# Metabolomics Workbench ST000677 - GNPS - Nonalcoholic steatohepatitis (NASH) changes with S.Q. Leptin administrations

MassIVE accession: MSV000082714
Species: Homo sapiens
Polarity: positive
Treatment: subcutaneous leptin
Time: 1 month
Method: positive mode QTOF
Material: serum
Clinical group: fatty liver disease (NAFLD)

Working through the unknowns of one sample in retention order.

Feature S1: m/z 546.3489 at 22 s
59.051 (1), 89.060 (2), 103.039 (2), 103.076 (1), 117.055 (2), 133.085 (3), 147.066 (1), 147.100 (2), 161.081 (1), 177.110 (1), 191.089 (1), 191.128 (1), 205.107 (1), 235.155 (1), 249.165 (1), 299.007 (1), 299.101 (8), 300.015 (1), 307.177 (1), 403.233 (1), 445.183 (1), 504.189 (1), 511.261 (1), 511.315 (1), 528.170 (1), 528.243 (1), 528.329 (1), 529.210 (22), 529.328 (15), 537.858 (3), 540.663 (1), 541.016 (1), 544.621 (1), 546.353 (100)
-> Fragments with one fitting formula: 117.055 C5H9O3+, 103.039 C4H7O3+, 89.060 C4H9O2+.

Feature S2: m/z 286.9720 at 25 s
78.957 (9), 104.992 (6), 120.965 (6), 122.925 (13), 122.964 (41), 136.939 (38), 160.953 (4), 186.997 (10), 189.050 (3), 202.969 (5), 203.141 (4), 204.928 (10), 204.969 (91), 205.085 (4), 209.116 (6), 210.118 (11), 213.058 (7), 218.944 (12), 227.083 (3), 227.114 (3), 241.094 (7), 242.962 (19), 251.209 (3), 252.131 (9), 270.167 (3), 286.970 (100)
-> Likely inorganic or metal-containing ion.

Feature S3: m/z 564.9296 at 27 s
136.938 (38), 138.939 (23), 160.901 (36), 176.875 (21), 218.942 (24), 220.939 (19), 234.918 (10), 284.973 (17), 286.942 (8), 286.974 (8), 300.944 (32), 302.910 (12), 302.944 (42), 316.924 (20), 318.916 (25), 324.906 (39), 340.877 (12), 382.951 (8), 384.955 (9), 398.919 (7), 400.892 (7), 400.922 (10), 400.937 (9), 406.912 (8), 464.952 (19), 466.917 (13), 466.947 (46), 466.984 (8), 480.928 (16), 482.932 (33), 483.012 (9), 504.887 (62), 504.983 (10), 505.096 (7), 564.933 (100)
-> Likely inorganic or metal-containing ion.

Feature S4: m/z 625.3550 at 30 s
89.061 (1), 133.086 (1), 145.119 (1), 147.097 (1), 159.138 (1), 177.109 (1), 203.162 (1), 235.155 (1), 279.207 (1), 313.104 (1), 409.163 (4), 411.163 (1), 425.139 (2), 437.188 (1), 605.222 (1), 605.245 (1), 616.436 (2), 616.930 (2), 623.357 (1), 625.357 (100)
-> Fragments with one fitting formula: 159.138 C9H19O2+, 133.086 C6H13O3+. Possible markers: 133.086 (polyethylene glycol unit).

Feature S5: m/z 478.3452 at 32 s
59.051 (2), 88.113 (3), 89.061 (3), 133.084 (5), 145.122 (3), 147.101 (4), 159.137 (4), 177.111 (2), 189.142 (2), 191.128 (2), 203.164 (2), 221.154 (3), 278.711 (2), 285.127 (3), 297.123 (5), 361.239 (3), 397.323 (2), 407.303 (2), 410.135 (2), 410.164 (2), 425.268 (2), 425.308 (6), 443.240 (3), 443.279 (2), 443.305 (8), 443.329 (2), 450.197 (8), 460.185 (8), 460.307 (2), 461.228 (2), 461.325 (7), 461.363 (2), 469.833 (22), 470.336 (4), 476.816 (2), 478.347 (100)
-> No confident match or formula.

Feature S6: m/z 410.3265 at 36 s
321.260 (4), 339.268 (6, C24H35O+), 357.280 (100, C24H37O2+), 375.293 (9), 393.298 (4), 410.327 (36, precursor)
-> Ion formula probably C24H44NO4+. The call may need more than this one scan.

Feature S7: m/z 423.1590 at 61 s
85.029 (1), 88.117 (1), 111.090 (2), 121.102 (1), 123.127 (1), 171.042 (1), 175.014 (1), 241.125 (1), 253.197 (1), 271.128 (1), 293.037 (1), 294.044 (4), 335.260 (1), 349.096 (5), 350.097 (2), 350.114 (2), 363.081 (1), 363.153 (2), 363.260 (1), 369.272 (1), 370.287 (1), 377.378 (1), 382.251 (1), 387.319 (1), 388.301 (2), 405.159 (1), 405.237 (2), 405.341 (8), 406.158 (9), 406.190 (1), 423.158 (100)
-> Fragments with one fitting formula: 121.102 C9H13+, 85.029 C4H5O2+.

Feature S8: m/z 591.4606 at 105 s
59.062 (12), 277.218 (4), 278.222 (2), 279.231 (5, C18H31O2+), 295.226 (1), 387.322 (2), 389.337 (2), 401.338 (3), 403.356 (2, C27H47O2+), 417.353 (1), 447.345 (2, C28H47O4+), 457.368 (2, C30H49O3+), 459.345 (3, C29H47O4+), 511.435 (2, C31H59O5+), 531.331 (5), 533.355 (1), 537.428 (4, C36H57O3+), 538.436 (1), 539.309 (2), 545.465 (2), 555.441 (14, C36H59O4+), 556.443 (15), 573.451 (37, C36H61O5+), 574.453 (8), 591.462 (100, precursor)
-> Ion formula probably C36H63O6+.

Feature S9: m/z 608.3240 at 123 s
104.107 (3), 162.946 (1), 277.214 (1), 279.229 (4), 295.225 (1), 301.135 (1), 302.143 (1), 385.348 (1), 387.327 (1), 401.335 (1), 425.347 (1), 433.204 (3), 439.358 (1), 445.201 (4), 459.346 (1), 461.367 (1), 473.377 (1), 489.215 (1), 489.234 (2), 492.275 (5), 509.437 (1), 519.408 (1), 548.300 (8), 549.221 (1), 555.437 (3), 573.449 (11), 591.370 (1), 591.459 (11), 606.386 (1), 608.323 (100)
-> Neutral losses: C2H4O2 to 548.300. Fragments with one fitting formula: 104.107 C5H14NO+. Possible markers: 104.107 (choline).

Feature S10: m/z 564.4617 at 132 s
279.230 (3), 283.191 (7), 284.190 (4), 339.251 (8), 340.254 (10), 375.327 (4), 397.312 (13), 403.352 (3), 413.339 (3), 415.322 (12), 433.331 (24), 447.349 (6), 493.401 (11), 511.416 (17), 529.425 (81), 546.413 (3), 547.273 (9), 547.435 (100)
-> Neutral losses: NH3 to 547.435, H2O + NH3 to 529.425.

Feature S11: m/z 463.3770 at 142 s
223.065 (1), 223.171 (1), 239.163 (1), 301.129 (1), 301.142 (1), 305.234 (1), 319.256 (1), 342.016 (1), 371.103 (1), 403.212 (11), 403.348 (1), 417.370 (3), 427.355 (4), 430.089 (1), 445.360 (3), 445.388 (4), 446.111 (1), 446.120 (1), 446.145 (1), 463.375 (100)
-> Neutral losses: 2 H2O to 427.355, CH2O2 to 417.370.

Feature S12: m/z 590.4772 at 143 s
59.063 (34), 119.086 (4), 277.218 (4), 279.229 (8), 311.251 (5), 312.260 (6), 387.327 (5, C26H43O2+), 401.343 (10, C27H45O2+), 439.358 (4), 459.345 (4, C29H47O4+), 473.361 (7, C30H49O4+), 515.407 (3), 519.433 (5), 531.273 (10), 537.426 (15), 555.438 (100, C36H59O4+), 573.451 (94, C36H61O5+), 588.452 (4)
-> Ion formula probably C36H64NO5+.

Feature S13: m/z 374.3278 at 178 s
93.071 (5), 95.086 (3), 109.100 (3), 121.101 (6, C9H13+), 135.117 (9, C10H15+), 149.132 (6, C11H17+), 163.153 (4), 247.239 (21), 265.252 (57, C18H33O+), 283.267 (10), 339.290 (78, C21H39O3+), 356.162 (5), 357.299 (100, C21H41O4+)
-> Probably MG 18:1, C21H40O4, as [M+NH4]+.

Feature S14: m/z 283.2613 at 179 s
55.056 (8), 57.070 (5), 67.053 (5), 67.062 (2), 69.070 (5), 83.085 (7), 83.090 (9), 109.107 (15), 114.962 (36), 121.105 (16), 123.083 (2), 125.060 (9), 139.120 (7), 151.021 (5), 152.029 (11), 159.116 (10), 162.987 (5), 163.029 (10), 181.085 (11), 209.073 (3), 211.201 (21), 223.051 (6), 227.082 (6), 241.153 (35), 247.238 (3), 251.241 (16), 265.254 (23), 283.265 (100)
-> Fragments with one fitting formula: 83.085 C6H11+, 69.070 C5H9+, 57.070 C4H9+.

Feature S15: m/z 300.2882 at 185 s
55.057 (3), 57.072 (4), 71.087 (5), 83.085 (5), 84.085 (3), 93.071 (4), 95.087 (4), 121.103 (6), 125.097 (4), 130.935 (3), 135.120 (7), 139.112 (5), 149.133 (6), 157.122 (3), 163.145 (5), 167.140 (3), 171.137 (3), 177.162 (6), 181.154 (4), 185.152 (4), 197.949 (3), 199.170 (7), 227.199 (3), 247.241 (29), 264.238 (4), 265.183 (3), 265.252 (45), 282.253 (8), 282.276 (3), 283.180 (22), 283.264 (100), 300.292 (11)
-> Fragments with one fitting formula: 83.085 C6H11+.

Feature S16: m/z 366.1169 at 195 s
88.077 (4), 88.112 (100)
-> Candidate ion formulas, none certain: C15H21NNaO8+ (score 0.10, explains 61%). Fragments with one fitting formula: 88.112 C5H14N+.
